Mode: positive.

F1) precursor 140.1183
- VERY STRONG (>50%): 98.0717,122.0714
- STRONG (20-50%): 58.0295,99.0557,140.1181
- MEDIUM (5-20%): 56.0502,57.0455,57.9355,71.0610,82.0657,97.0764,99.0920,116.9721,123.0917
Ion formula C7H14N3+; adduct and structure open. It comes off at 670 s.

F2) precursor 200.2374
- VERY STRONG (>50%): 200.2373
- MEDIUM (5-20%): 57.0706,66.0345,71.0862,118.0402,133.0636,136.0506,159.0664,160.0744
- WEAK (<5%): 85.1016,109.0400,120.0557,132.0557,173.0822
Ion formula C13H30N+; adduct and structure open. It comes off at 671 s.

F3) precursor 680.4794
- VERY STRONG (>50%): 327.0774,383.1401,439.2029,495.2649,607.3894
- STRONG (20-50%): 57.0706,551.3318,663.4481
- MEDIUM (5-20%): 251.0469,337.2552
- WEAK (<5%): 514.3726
[M+NH4]+ of C42H63O4P, probably Tris(2,4-di-tert-butylphenyl)phosphate, CC(C)(C)c1ccc(OP(=O)(Oc2ccc(C(C)(C)C)cc2C(C)(C)C)Oc2ccc(C(C)(C)C)cc2C(C)(C)C)c(C(C)(C)C)c1. Confidence 0.70. It comes off at 671 s.
Candidates for C42H63O4P [M+NH4]+, with the chance of each: Tris(2,4-di-tert-butylphenyl)phosphate, CC(C)(C)c1ccc(OP(=O)(Oc2ccc(C(C)(C)C)cc2C(C)(C)C)Oc2ccc(C(C)(C)C)cc2C(C)(C)C)c(C(C)(C)C)c1 0.70; something else 0.30
Peaks: 57.0706 = C4H9+ (*C(C)(C)C); 251.0469 = C12H12O4P+; 337.2552 = C24H33O+; 383.1401 = C22H24O4P+; 439.2029 = C26H32O4P+; 495.2649 = C30H40O4P+; 551.3318 = C34H48O4P+

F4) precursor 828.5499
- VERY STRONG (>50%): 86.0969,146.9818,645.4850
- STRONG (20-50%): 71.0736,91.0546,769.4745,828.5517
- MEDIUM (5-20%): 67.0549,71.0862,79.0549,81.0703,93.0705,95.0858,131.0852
C46H80NNaO8P+; most likely C46H80NO8P as [M+Na]+. No structure assigned. Likely class: Glycerophospholipids. Confidence 0.81. It comes off at 672 s.
Peaks: 67.0549 = C5H7+; 71.0862 = C5H11+; 79.0549 = C6H7+; 81.0703 = C6H9+; 86.0969 = C5H12N+; 91.0546 = C7H7+; 93.0705 = C7H9+; 95.0858 = C7H11+; 131.0852 = C10H11+; 146.9818 = C2H5NaO4P+; 828.5517 = C46H80NNaO8P+ (precursor)

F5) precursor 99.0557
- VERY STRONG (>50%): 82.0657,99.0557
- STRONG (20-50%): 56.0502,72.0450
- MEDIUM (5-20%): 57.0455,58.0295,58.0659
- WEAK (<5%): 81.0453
C4H7N2O+; most likely C4H6N2O as [M+H]+. No structure assigned. It comes off at 673 s.

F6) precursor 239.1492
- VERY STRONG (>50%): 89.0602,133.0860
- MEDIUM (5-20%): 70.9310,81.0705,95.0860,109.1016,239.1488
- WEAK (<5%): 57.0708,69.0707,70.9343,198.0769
[M+H]+ of C10H22O6, probably pentaethylene glycol, OCCOCCOCCOCCOCCO. Confidence 0.88. It comes off at 674 s.
Candidates for C10H22O6 [M+H]+, with the chance of each: pentaethylene glycol, OCCOCCOCCOCCOCCO 0.88; something else 0.12
Peaks: 57.0708 = C4H9+; 69.0707 = C5H9+; 81.0705 = C6H9+; 89.0602 = C4H9O2+ (*CCOCCO); 95.0860 = C7H11+; 109.1016 = C8H13+; 133.0860 = C6H13O3+ (*CCOCCOCCO); 239.1488 = C10H23O6+ (precursor)

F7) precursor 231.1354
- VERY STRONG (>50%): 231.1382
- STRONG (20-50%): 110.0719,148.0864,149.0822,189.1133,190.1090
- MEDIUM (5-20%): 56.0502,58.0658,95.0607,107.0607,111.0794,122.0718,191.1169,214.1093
Tentative formulas, best first: C11H15N6+ (score 0.73, explains 94%). Under C11H15N6+: main product ions: 214.1093 C11H12N5+, 190.1090 C9H12N5+, 189.1133 C10H13N4+, 149.0822 C7H9N4+, 148.0864 C8H10N3+, 122.0718 C6H8N3+, 110.0719 C5H8N3+, 107.0607 C6H7N2+, 95.0607 C5H7N2+, 58.0658 C3H8N+, 56.0502 C3H6N+. Mass differences fit NH3 to 214.1093. It comes off at 675 s.

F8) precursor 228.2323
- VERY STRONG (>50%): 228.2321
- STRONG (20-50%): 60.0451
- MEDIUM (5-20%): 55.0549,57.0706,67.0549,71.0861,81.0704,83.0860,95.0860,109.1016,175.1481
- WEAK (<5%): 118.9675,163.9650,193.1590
C14H30NO+; most likely C14H29NO as [M+H]+. No structure assigned. Confidence 0.86. It comes off at 676 s.
Candidates for C14H29NO [M+H]+, with the chance of each: Tetradecanamide, CCCCCCCCCCCCCC(N)=O 0.15; N-dodecylacetamide, CCCCCCCCCCCCNC(C)=O 0.07; something else 0.78
Peaks: 55.0549 = C4H7+; 57.0706 = C4H9+; 60.0451 = C2H6NO+; 67.0549 = C5H7+; 71.0861 = C5H11+; 81.0704 = C6H9+; 83.0860 = C6H11+; 95.0860 = C7H11+; 109.1016 = C8H13+; 228.2321 = C14H30NO+ (precursor)

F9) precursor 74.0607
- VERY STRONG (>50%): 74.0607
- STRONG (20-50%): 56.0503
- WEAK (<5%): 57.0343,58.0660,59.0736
Ion formula C3H8NO+; adduct and structure open. Confidence 0.92. It comes off at 678 s.
Candidates for C3H7NO [M+H]+, with the chance of each: N-Methylacetamide, CNC(C)=O 0.17; Acetone oxime, CC(C)=NO 0.07; 3-methylaziridin-2-ol, CC1NC1O 0.04; Oxazolidine, C1COCN1 0.03; something else 0.69
Peaks: 56.0503 = C3H6N+; 57.0343 = C3H5O+; 74.0607 = C3H8NO+ (precursor)

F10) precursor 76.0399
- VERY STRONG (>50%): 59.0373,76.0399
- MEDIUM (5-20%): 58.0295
Best ion formula, uncertain: C2H6NO2+. Confidence 0.67. It comes off at 680 s.
Candidates for C2H5NO2 [M+H]+, with the chance of each: N,N-dihydroxyethenamine, C=CN(O)O 0.11; Glycine, NCC(=O)O 0.08; Nitroethane, CC[N+](=O)[O-] 0.06; 2-hydroxyacetamide, NC(=O)CO 0.05; Acetohydroxamic acid, CC(=O)NO 0.04; something else 0.66
Peaks: 58.0295 = C2H4NO+; 76.0399 = C2H6NO2+ (precursor)

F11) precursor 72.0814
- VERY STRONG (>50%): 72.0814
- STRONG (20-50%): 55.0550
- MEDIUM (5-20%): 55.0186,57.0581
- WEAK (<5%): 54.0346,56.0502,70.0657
C4H10N+; most likely C4H9N as [M+H]+. No structure assigned. Confidence 0.90. It comes off at 681 s.
Candidates for C4H9N [M+H]+, with the chance of each: Pyrrolidine, C1CCNC1 0.43; 3-Buten-1-amine, C=CCCN 0.08; cyclopropyl(methanidyl)azanium, [CH2-][NH2+]C1CC1 0.03; something else 0.46
Peaks: 55.0550 = C4H7+; 56.0502 = C3H6N+; 72.0814 = C4H10N+ (precursor)

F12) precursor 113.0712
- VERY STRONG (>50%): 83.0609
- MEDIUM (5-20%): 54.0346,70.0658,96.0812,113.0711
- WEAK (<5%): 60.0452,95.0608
C5H9N2O+; most likely C5H8N2O as [M+H]+. No structure assigned. Confidence 0.76. It comes off at 683 s.
Peaks: 54.0346 = C3H4N+; 60.0452 = C2H6NO+; 70.0658 = C4H8N+; 83.0609 = C4H7N2+; 95.0608 = C5H7N2+; 113.0711 = C5H9N2O+ (precursor)

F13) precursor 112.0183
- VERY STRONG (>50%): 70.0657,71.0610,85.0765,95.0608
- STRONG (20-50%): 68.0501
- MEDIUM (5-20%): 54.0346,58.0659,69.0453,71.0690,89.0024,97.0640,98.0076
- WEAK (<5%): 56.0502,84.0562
No annotation. It comes off at 683 s.

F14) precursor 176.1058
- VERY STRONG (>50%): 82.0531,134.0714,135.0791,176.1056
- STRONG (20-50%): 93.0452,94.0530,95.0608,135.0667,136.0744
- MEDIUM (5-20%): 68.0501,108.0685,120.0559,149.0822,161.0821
Fragments with one fitting formula: 134.0714 C7H8N3+, 120.0559 C6H6N3+, 68.0501 C4H6N+. It comes off at 684 s.

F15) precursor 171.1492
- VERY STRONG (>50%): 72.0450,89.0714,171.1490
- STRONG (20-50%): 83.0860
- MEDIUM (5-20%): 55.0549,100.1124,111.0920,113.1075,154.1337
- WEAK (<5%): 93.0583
C9H19N2O+; most likely C9H18N2O as [M+H]+. No structure assigned. Confidence 0.88. It comes off at 685 s.
Candidates for C9H18N2O [M+H]+, with the chance of each: 3-Cyclohexyl-1,1-dimethylurea, CN(C)C(=O)NC1CCCCC1 0.27; something else 0.73
Peaks: 55.0549 = C4H7+; 72.0450 = C3H6NO+; 83.0860 = C6H11+; 89.0714 = C3H9N2O+; 100.1124 = C6H14N+; 111.0920 = C6H11N2+; 113.1075 = C6H13N2+; 171.1490 = C9H19N2O+ (precursor)

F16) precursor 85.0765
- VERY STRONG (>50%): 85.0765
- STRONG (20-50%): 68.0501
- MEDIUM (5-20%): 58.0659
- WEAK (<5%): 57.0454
C4H9N2+; most likely C4H8N2 as [M+H]+. No structure assigned. Confidence 0.71. It comes off at 686 s.
Candidates for C4H8N2 [M+H]+, with the chance of each: 4-aminobutanenitrile, N#CCCCN 0.11; 2-methylpropane-1,3-diimine, CC(C=N)C=N 0.04; something else 0.85
Peaks: 57.0454 = C2H5N2+; 58.0659 = C3H8N+; 68.0501 = C4H6N+; 85.0765 = C4H9N2+ (precursor)

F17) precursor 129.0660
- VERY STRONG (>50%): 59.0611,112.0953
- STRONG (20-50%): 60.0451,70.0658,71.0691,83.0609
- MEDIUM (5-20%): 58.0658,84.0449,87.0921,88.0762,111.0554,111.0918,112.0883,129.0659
Ion formula C5H9N2O2+; adduct and structure open. Confidence 0.99. It comes off at 686 s.
Peaks: 58.0658 = C3H8N+; 59.0611 = C2H7N2+; 60.0451 = C2H6NO+; 70.0658 = C4H8N+; 83.0609 = C4H7N2+; 84.0449 = C4H6NO+; 111.0554 = C5H7N2O+; 129.0659 = C5H9N2O2+ (precursor)

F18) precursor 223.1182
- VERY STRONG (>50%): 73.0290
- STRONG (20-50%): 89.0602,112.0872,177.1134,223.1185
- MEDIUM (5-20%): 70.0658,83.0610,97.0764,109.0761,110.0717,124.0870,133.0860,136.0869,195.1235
Tentative formulas, best first: C10H15N4O2+ (score 0.23, explains 88%). Mass differences fit CH2O2 to 177.1134. Fragments with one fitting formula: 136.0869 C7H10N3+, 124.0870 C6H10N3+, 112.0872 C5H10N3+, 110.0717 C5H8N3+, 109.0761 C6H9N2+, 97.0764 C5H9N2+, 89.0602 C4H9O2+, 83.0610 C4H7N2+, 73.0290 C3H5O2+, 70.0658 C4H8N+. It comes off at 686 s.

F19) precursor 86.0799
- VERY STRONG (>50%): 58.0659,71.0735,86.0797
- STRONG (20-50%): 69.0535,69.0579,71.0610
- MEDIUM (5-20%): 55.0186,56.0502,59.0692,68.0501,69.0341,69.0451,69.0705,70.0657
Mass differences fit NH3 to 69.0535. It comes off at 687 s.

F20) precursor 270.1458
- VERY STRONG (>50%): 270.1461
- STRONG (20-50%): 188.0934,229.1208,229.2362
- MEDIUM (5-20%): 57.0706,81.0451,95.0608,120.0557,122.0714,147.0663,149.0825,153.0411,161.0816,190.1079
Fragments with one fitting formula: 122.0714 C6H8N3+, 120.0557 C6H6N3+, 95.0608 C5H7N2+, 81.0451 C4H5N2+, 57.0706 C4H9+. It comes off at 689 s.

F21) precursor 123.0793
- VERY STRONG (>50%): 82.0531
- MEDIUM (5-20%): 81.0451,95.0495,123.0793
Fragments with one fitting formula: 95.0495 C6H7O+, 81.0451 C4H5N2+. It comes off at 689 s.

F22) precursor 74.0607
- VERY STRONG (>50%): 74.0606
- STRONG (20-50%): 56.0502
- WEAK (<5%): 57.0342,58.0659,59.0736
Ion formula C3H8NO+; adduct and structure open. Confidence 0.92. It comes off at 689 s.
Candidates for C3H7NO [M+H]+, with the chance of each: N-Methylacetamide, CNC(C)=O 0.17; Acetone oxime, CC(C)=NO 0.07; 3-methylaziridin-2-ol, CC1NC1O 0.04; Oxazolidine, C1COCN1 0.03; something else 0.69
Peaks: 56.0502 = C3H6N+; 57.0342 = C3H5O+; 74.0606 = C3H8NO+ (precursor)

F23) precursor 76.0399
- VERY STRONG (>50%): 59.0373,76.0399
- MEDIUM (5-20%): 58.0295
Best ion formula, uncertain: C2H6NO2+. Confidence 0.67. It comes off at 691 s.
Candidates for C2H5NO2 [M+H]+, with the chance of each: N,N-dihydroxyethenamine, C=CN(O)O 0.11; Glycine, NCC(=O)O 0.08; Nitroethane, CC[N+](=O)[O-] 0.06; 2-hydroxyacetamide, NC(=O)CO 0.05; Acetohydroxamic acid, CC(=O)NO 0.04; something else 0.66
Peaks: 58.0295 = C2H4NO+; 76.0399 = C2H6NO2+ (precursor)

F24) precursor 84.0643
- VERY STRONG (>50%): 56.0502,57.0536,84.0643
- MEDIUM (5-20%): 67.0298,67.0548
Mass differences fit HCN to 57.0536. It comes off at 691 s.

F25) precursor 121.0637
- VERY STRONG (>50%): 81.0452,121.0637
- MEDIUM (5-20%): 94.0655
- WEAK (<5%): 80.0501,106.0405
Fragments with one fitting formula: 81.0452 C4H5N2+. It comes off at 693 s.

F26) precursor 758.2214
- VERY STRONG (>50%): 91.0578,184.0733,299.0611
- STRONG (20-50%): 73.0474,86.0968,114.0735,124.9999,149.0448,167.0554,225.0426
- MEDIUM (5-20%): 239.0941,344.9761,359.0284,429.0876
Fragments with one fitting formula: 86.0968 C5H12N+. It comes off at 693 s.

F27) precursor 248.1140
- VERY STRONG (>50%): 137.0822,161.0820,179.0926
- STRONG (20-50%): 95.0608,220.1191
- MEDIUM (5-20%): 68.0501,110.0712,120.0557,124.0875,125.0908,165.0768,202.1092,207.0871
Best ion formula, uncertain: C11H14N5O2+. Confidence 0.61. It comes off at 694 s.
Peaks: 68.0501 = C4H6N+; 95.0608 = C5H7N2+; 110.0712 = C5H8N3+; 120.0557 = C6H6N3+; 124.0875 = C6H10N3+; 137.0822 = C6H9N4+; 161.0820 = C8H9N4+; 165.0768 = C7H9N4O+; 179.0926 = C8H11N4O+; 202.1092 = C10H12N5+; 220.1191 = C10H14N5O+

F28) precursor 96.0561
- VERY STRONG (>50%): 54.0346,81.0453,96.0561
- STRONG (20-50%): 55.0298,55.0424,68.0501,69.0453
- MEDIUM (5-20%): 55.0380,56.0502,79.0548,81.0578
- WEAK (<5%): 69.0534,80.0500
Best ion formula, uncertain: C4H6N3+. Confidence 0.70. It comes off at 694 s.
Candidates for C4H5N3 [M+H]+, with the chance of each: 2-aminopyrimidine, Nc1ncccn1 0.14; something else 0.86
Peaks: 54.0346 = C3H4N+; 55.0298 = C2H3N2+; 56.0502 = C3H6N+; 69.0453 = C3H5N2+; 96.0561 = C4H6N3+ (precursor)

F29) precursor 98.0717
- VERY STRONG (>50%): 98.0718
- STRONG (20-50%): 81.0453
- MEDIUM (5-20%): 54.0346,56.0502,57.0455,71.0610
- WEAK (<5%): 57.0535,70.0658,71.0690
Tentative formulas, best first: C4H8N3+ (score 0.90, explains 79%). If right, neutral C4H7N3, [M+H]+. Under C4H8N3+: fragment formulas: 81.0453 C4H5N2+, 71.0610 C3H7N2+, 57.0455 C2H5N2+, 56.0502 C3H6N+, 54.0346 C3H4N+. Mass differences fit NH3 to 81.0453, HCN to 71.0610. It comes off at 696 s.

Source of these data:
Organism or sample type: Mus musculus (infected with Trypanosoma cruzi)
Mass spectrometer: Q Exactive
Preparation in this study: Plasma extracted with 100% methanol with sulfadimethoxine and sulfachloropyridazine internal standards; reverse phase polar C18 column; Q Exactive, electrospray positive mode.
Health: acute Chagas disease
Extract: methanol (100%)
Material: blood plasma
Treatment: vehicle
Method: polar C18, positive mode, Q Exactive
Latitude and longitude as deposited: 35.19 N, 97.44 W
Study: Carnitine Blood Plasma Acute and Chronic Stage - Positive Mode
